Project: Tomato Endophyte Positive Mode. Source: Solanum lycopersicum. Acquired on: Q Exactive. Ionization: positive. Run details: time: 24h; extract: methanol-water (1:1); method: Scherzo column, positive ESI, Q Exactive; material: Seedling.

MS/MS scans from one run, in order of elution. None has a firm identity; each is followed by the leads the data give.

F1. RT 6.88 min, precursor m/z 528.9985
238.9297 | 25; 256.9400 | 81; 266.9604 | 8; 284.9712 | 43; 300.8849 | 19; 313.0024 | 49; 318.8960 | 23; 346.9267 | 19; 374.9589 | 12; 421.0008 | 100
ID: Likely inorganic or metal-containing ion.

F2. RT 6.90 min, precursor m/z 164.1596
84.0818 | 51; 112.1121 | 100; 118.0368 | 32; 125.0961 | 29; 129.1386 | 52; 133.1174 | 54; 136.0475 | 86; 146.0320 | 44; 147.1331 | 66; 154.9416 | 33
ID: Neutral losses: NH3 to 147.1331, CH5N to 133.1174.

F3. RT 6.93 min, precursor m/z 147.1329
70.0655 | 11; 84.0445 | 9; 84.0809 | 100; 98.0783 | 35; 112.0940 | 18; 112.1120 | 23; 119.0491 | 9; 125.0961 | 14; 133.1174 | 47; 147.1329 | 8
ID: No annotation.

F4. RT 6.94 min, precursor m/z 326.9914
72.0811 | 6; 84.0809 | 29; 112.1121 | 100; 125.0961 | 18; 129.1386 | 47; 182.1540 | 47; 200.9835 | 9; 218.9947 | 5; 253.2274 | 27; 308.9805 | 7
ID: Likely inorganic or metal-containing ion.

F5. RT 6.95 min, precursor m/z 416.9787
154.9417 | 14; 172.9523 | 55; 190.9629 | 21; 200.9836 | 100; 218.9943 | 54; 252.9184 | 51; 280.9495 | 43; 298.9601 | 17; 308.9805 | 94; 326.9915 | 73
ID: Likely inorganic or metal-containing ion.

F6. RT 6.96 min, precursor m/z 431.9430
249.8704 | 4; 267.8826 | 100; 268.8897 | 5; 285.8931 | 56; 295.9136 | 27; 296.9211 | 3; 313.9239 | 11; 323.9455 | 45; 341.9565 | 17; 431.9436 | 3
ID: Likely inorganic or metal-containing ion.

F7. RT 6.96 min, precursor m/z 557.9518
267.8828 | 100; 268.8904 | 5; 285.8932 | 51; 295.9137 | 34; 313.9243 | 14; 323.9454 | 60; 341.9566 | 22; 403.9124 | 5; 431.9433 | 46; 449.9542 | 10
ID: Likely inorganic or metal-containing ion.

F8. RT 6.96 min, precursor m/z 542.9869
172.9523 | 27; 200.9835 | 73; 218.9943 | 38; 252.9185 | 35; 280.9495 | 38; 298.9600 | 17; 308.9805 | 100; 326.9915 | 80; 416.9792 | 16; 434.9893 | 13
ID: Likely inorganic or metal-containing ion.
